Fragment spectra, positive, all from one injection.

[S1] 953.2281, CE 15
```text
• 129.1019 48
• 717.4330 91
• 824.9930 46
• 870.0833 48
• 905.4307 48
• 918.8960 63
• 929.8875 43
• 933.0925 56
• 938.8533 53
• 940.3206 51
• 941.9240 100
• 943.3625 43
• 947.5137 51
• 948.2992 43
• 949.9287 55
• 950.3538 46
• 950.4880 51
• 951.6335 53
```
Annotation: Reads as multiply charged ion. Another ion of the same compound would help confirm this. (p = 0.90) The spectrum may be mixed. RT 461 s.

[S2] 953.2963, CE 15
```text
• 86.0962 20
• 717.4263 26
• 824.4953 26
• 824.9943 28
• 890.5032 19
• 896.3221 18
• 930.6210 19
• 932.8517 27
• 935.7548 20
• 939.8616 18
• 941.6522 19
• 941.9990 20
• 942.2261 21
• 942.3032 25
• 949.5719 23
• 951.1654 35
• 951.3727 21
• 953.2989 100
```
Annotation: Reads as multiply charged ion. Another ion of the same compound would help confirm this. (p = 0.90) The spectrum may be mixed. RT 456 s.

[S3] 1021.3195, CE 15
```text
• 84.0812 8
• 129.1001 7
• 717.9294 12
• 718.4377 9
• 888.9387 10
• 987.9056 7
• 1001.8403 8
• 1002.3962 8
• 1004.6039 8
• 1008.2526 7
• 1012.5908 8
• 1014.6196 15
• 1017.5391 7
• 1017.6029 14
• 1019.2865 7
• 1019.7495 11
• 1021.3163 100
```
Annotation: Reads as multiply charged ion. Another ion of the same compound would help confirm this. (p = 0.90) The spectrum may be mixed. RT 458 s.

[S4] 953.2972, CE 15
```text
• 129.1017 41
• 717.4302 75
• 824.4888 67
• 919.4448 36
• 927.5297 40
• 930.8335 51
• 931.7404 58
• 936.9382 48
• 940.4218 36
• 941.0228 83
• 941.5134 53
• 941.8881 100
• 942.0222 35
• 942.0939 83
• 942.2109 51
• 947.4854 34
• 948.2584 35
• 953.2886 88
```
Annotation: Reads as multiply charged ion. Another ion of the same compound would help confirm this. (p = 0.90) The spectrum may be mixed. RT 452 s.

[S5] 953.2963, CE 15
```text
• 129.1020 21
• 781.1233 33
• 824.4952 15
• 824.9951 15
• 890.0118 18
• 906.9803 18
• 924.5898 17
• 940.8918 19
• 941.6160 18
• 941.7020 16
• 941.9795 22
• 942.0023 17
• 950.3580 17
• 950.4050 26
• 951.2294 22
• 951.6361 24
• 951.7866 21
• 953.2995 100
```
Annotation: Reads as multiply charged ion. Another ion of the same compound would help confirm this. (p = 0.90) The spectrum may be mixed. RT 457 s.

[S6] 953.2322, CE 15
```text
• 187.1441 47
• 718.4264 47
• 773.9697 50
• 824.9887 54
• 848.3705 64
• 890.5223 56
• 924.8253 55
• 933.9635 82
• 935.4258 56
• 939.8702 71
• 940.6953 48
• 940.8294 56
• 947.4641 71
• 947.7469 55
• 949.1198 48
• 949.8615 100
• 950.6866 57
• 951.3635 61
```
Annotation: Reads as multiply charged ion. Another ion of the same compound would help confirm this. (p = 0.90) The spectrum may be mixed. RT 451 s.

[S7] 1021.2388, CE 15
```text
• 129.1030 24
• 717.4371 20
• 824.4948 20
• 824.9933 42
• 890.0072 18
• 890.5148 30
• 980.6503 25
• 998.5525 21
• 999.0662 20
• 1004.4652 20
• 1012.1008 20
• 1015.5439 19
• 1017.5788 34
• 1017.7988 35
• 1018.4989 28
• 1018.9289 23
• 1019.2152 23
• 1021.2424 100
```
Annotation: Reads as multiply charged ion. Another ion of the same compound would help confirm this. (p = 0.90) The spectrum may be mixed. RT 453 s.

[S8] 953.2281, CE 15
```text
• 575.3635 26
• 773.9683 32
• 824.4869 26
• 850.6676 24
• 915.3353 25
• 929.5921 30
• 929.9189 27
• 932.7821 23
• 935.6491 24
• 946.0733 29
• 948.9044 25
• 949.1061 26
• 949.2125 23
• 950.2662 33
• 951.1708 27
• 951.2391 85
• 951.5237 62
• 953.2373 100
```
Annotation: Reads as multiply charged ion. Another ion of the same compound would help confirm this. (p = 0.90) The spectrum may be mixed. RT 460 s.

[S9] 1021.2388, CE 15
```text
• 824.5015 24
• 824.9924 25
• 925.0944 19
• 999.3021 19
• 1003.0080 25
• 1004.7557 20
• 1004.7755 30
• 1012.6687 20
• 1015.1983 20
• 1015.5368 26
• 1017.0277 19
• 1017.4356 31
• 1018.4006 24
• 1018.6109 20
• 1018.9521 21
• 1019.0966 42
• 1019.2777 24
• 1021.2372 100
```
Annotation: Reads as multiply charged ion. Another ion of the same compound would help confirm this. (p = 0.90) The spectrum may be mixed. RT 453 s.

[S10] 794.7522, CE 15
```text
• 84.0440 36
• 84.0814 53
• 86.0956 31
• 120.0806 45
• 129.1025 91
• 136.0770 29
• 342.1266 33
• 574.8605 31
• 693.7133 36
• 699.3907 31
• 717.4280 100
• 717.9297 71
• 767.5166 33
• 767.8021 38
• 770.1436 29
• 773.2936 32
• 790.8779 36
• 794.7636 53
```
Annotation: Unknown. The spectrum may be mixed. RT 456 s.

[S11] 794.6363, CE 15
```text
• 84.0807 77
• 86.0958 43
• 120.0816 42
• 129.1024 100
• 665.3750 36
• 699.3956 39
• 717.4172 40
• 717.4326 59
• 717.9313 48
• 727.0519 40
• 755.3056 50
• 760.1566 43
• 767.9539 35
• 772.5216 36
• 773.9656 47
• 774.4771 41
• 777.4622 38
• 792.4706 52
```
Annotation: No confident match or formula. The spectrum may be mixed. RT 453 s.

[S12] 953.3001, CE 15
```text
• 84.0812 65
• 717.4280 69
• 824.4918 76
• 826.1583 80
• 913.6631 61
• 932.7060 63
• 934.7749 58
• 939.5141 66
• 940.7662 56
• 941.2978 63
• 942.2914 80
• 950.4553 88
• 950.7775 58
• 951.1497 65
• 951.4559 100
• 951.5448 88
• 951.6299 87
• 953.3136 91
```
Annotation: Reads as multiply charged ion. Another ion of the same compound would help confirm this. (p = 0.90) The spectrum may be mixed. RT 459 s.

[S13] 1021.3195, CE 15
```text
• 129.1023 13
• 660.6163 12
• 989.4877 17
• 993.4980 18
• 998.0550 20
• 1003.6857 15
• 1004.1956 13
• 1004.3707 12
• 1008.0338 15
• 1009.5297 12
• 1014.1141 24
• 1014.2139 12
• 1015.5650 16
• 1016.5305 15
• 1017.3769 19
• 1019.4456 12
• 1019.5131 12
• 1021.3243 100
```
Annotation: Reads as multiply charged ion. Another ion of the same compound would help confirm this. (p = 0.90) The spectrum may be mixed. RT 459 s.

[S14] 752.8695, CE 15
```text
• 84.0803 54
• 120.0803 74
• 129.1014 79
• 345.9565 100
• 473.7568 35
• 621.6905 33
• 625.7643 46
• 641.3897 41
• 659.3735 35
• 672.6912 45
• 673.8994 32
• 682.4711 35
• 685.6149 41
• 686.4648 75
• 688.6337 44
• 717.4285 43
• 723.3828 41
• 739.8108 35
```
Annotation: Not annotated. The spectrum may be mixed. RT 450 s.

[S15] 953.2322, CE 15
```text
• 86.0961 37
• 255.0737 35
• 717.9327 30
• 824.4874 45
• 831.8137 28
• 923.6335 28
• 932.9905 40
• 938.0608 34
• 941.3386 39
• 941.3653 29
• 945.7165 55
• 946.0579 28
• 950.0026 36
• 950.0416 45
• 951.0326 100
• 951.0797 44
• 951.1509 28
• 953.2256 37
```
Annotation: Reads as multiply charged ion. Another ion of the same compound would help confirm this. (p = 0.90) The spectrum may be mixed. RT 450 s.

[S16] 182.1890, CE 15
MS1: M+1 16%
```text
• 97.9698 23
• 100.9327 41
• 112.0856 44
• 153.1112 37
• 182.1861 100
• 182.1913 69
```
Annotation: Ion formula probably C12H24N+. RT 442 s.

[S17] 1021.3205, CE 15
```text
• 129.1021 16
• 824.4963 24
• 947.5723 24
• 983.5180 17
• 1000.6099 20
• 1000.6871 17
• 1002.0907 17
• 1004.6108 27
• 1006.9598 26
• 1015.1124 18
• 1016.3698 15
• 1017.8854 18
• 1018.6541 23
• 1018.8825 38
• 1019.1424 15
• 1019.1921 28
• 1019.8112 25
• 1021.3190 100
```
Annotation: Reads as multiply charged ion. Another ion of the same compound would help confirm this. (p = 0.90) The spectrum may be mixed. RT 457 s.

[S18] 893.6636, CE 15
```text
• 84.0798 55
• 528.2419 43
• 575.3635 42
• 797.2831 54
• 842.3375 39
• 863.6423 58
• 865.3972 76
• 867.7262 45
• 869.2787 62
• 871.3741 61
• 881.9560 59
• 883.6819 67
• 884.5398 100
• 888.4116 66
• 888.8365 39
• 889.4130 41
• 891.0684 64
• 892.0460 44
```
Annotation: No annotation. The spectrum may be mixed. RT 449 s.

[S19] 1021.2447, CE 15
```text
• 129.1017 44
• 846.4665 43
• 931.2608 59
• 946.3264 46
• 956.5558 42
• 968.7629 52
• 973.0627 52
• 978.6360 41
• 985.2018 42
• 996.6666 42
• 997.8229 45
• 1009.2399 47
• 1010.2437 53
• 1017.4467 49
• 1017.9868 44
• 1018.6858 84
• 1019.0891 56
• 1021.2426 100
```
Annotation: Reads as multiply charged ion. Another ion of the same compound would help confirm this. (p = 0.90) The spectrum may be mixed. RT 461 s.

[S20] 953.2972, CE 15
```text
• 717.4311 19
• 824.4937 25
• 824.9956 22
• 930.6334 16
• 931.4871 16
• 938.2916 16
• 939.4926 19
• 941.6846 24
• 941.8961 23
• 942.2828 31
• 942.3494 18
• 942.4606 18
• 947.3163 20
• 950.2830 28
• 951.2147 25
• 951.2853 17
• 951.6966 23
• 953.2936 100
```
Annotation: Reads as multiply charged ion. Another ion of the same compound would help confirm this. (p = 0.90) The spectrum may be mixed. RT 453 s.

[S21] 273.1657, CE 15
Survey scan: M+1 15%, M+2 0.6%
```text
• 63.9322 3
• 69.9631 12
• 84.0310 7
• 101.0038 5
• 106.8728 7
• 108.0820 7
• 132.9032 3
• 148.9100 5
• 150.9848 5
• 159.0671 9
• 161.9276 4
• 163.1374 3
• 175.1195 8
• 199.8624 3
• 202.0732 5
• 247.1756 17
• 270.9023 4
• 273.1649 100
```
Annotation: Not annotated. RT 446 s.

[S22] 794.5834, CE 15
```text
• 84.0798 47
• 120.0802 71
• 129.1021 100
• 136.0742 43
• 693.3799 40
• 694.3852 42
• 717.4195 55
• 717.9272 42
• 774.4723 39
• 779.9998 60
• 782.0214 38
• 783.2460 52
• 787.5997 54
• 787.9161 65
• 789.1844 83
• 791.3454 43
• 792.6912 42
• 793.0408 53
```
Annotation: Reads as multiply charged ion. Another ion of the same compound would help confirm this. (p = 0.90) The spectrum may be mixed. RT 461 s.

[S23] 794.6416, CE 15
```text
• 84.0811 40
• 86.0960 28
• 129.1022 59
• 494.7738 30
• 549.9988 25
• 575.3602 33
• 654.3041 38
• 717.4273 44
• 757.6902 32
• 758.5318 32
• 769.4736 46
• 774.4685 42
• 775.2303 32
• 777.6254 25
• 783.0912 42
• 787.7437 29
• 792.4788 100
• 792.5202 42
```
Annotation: Not annotated. The spectrum may be mixed. RT 451 s.

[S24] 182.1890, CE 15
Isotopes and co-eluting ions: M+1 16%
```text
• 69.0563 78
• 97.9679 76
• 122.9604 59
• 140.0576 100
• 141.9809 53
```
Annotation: Ion formula probably C12H24N+. Some main peaks are unassigned, so the spectrum may be mixed. RT 443 s.

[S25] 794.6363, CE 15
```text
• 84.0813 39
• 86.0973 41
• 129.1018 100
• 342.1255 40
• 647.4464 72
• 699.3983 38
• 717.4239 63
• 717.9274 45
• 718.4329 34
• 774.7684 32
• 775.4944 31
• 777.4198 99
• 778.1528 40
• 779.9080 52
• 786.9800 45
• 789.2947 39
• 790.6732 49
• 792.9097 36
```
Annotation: Unassigned. The spectrum may be mixed. RT 452 s.

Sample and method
Instrument: Waters SYNAPT G2-S
